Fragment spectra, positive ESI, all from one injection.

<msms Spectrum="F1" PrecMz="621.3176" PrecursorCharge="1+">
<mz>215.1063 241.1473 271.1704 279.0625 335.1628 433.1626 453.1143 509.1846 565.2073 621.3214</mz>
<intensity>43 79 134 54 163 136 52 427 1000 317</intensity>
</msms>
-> The ion is C33H51O7P2+. A better scan would help confirm this. Much of the strong signal is not assigned to this ion. Retention time: 46.8 min.

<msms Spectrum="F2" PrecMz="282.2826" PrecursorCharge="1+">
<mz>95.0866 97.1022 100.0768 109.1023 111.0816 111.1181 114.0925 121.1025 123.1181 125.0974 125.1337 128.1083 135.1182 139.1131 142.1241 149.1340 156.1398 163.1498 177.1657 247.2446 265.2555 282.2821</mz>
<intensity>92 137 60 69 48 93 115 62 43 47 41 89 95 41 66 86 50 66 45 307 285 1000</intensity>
<ion>"C7H11+" "C7H13+" "C5H10NO+" "C8H13+" "C7H11O+" "C8H15+" "C6H12NO+" "C9H13+" "C9H15+" "C8H13O+" "C9H17+" "C7H14NO+" "C10H15+" "C9H15O+" "C8H16NO+" "C11H17+" "C9H18NO+" "" "" "C18H31+ (loss of H2O + NH3)" "C18H33O+ (loss of NH3)" "C18H36NO+ (precursor)"</ion>
</msms>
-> Tentatively the lipid FA 18:1 amide (C18H35NO, [M+H]+). Retention time: 46.8 min.

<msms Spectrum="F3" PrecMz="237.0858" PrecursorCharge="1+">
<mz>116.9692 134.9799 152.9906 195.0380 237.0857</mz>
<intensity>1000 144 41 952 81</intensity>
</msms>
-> Probably not a sample metabolite as such: calcium adduct ion, CaC8H21O3S+. Retention time: 46.8 min.

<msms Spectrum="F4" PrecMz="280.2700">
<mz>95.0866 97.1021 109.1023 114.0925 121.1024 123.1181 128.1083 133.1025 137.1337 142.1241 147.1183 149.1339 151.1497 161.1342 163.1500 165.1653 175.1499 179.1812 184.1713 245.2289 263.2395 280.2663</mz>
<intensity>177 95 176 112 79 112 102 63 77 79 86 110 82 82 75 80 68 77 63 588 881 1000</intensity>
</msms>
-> No confident formula. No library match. Retention time: 47.0 min.

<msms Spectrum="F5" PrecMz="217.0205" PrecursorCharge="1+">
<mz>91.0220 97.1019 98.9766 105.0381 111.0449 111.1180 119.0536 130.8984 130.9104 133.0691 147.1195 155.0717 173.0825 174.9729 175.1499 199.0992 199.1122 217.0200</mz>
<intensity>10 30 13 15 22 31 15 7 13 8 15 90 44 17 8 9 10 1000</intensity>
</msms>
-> Neutral losses: C3H6 to 174.9729. No confident formula. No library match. Retention time: 47.0 min.

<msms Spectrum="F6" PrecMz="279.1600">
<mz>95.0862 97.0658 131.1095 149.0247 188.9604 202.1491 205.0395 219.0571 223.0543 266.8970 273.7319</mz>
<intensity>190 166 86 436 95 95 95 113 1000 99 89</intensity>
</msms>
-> Tentative composition C16H23O4+. A better scan would help confirm this. Retention time: 47.1 min.

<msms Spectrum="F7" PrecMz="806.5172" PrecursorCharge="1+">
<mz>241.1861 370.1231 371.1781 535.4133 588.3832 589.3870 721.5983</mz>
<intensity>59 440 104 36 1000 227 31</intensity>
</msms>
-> C48H69N3NaO6+; most likely C48H69N3O6 as [M+Na]+. No structure assigned. Class: Benzene and substituted derivatives. A better scan would help confirm this. Retention time: 47.2 min.
Candidates for C48H69N3O6 [M+Na]+, with the chance of each: Irganox 3114, CC(C)(C)c1cc(Cn2c(=O)n(Cc3cc(C(C)(C)C)c(O)c(C(C)(C)C)c3)c(=O)n(Cc3cc(C(C)(C)C)c(O)c(C(C)(C)C)c3)c2=O)cc(C(C)(C)C)c1O, p=0.30; none of these, p=0.70

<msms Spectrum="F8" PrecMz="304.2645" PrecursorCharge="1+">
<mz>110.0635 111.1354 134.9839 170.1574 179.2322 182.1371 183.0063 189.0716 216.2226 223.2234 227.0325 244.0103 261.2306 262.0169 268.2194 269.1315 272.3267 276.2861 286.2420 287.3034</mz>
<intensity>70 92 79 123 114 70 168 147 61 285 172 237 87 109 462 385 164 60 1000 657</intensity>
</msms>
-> The ion is C18H35NNaO+. Another ion of the same compound would help confirm this. Much of the strong signal is not assigned to this ion. Retention time: 47.3 min.

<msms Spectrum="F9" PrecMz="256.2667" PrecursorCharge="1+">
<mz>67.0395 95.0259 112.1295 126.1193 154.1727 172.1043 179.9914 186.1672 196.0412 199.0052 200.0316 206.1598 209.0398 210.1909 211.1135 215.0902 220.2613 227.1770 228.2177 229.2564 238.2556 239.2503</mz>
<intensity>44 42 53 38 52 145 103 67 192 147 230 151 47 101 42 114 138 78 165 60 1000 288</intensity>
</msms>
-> Neutral losses: H2O to 238.2556. Candidate ion formulas, none certain: C16H34NO+ 0.25. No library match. Retention time: 47.7 min.

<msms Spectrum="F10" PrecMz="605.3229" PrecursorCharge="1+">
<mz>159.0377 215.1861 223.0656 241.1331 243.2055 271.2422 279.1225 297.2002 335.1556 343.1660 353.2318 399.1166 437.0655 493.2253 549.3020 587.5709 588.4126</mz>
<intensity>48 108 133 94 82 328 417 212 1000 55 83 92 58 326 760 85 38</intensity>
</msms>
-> The ion is C33H51O6P2+. A better scan would help confirm this. Retention time: 47.7 min.

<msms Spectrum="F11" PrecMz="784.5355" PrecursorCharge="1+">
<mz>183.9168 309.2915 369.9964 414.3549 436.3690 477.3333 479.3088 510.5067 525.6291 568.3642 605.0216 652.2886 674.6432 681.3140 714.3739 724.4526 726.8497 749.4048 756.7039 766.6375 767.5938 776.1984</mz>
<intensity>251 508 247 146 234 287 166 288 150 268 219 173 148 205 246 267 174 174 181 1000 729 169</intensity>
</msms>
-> Tentative composition C48H70N3O6+. Another ion of the same compound would help confirm this. Much of the strong signal is not assigned to this ion. Retention time: 47.9 min.

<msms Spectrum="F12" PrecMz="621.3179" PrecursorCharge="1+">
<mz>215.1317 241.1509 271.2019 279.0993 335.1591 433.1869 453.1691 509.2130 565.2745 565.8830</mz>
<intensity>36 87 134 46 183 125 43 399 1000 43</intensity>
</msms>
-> The ion is C33H51O7P2+. A better scan would help confirm this. Much of the strong signal is not assigned to this ion. Retention time: 47.9 min.

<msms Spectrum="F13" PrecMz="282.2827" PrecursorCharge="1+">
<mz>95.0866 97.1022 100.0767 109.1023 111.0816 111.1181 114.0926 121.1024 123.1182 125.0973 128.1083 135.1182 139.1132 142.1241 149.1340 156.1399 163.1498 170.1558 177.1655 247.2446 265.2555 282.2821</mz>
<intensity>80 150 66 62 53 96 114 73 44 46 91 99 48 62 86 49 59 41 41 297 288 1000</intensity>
<ion>"C7H11+" "C7H13+" "C5H10NO+" "C8H13+" "C7H11O+" "C8H15+" "C6H12NO+" "C9H13+" "C9H15+" "C8H13O+" "C7H14NO+" "C10H15+" "C9H15O+" "C8H16NO+" "C11H17+" "C9H18NO+" "" "C10H20NO+" "" "C18H31+ (loss of H2O + NH3)" "C18H33O+ (loss of NH3)" "C18H36NO+ (precursor)"</ion>
</msms>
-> Tentatively the lipid FA 18:1 amide (C18H35NO, [M+H]+). Retention time: 47.9 min.

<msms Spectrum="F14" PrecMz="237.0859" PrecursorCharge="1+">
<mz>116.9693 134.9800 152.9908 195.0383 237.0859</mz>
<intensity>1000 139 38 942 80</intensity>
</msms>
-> Probably not a sample metabolite as such: calcium adduct ion, CaC8H21O3S+. Retention time: 48.0 min.

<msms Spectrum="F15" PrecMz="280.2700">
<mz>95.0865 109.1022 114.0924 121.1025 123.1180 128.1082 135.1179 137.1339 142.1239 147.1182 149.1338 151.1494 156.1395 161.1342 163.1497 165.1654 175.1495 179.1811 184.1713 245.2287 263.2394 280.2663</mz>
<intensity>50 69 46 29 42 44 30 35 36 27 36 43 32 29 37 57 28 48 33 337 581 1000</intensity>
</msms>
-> No confident formula. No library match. Retention time: 48.2 min.

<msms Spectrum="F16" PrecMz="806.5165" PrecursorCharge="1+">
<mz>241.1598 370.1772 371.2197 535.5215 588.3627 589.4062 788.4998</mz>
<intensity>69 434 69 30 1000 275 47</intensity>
<ion>"" "C18H25N3NaO4+" "" "" "C37H47N3NaO2+" "" ""</ion>
</msms>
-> C48H69N3NaO6+; most likely C48H69N3O6 as [M+Na]+. No structure assigned. Class: Benzene and substituted derivatives. A better scan would help confirm this. Retention time: 48.3 min.
Candidates for C48H69N3O6 [M+Na]+, with the chance of each: Irganox 3114, CC(C)(C)c1cc(Cn2c(=O)n(Cc3cc(C(C)(C)C)c(O)c(C(C)(C)C)c3)c(=O)n(Cc3cc(C(C)(C)C)c(O)c(C(C)(C)C)c3)c2=O)cc(C(C)(C)C)c1O, p=0.30; none of these, p=0.70

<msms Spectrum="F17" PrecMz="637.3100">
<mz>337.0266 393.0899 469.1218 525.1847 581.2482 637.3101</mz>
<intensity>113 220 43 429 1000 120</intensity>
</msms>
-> Neutral losses: C4H8 to 581.2482. Candidate ion formulas, none certain: C27H50NaO15+ 0.68. Top candidate: [M+Na]+ of C27H50O15. If C27H50NaO15+: assigned ions: 581.2482 C23H42NaO15+, 525.1847 C19H34NaO15+, 469.1218 C15H26NaO15+, 393.0899 C11H21O15+, 337.0266 C7H13O15+. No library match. Retention time: 48.3 min.

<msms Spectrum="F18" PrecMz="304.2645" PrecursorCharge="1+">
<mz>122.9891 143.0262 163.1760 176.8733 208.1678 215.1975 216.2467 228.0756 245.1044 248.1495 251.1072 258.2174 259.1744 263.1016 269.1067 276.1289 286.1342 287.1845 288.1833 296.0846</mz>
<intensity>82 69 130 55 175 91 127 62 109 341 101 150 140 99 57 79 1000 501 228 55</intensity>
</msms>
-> Tentative composition C18H35NNaO+. Another ion of the same compound would help confirm this. Much of the strong signal is not assigned to this ion. Retention time: 48.4 min.

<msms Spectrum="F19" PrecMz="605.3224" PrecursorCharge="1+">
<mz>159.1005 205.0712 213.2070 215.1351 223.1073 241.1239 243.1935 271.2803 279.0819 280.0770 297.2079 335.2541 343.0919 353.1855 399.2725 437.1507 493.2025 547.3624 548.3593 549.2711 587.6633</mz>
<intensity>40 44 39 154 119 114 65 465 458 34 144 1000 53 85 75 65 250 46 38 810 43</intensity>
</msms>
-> The ion is C33H51O6P2+. A better scan would help confirm this. Retention time: 48.8 min.

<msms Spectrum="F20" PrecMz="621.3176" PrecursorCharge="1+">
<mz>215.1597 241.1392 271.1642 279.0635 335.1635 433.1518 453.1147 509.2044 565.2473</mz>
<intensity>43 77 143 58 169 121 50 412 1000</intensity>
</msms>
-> The ion is C33H51O7P2+. A better scan would help confirm this. Retention time: 49.1 min.

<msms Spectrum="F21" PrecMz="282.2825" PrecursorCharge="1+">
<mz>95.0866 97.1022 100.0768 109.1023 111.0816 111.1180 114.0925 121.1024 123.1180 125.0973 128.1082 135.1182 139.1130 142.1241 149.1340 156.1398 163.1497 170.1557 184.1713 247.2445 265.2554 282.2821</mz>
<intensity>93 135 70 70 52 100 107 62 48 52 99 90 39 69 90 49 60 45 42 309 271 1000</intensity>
<ion>"C7H11+" "C7H13+" "C5H10NO+" "C8H13+" "C7H11O+" "C8H15+" "C6H12NO+" "C9H13+" "C9H15+" "C8H13O+" "C7H14NO+" "C10H15+" "C9H15O+" "C8H16NO+" "C11H17+" "C9H18NO+" "" "C10H20NO+" "C11H22NO+ (loss of C7H14)" "C18H31+ (loss of H2O + NH3)" "C18H33O+ (loss of NH3)" "C18H36NO+ (precursor)"</ion>
</msms>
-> Tentatively the lipid FA 18:1 amide (C18H35NO, [M+H]+). Retention time: 49.1 min.

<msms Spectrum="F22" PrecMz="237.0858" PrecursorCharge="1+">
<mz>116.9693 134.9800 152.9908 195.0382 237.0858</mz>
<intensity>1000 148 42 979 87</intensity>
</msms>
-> Probably not a sample metabolite as such: calcium adduct ion, CaC8H21O3S+. Retention time: 49.1 min.

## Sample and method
Organism: Mus musculus
Mass spectrometer: LTQ Orbitrap Velos
Preparation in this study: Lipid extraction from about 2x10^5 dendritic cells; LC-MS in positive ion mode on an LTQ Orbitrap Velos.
Time: 4 h
Method: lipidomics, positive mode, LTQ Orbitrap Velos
Material: dendritic cells
Treatment: West Nile virus wild type (WNV-NY)
Title: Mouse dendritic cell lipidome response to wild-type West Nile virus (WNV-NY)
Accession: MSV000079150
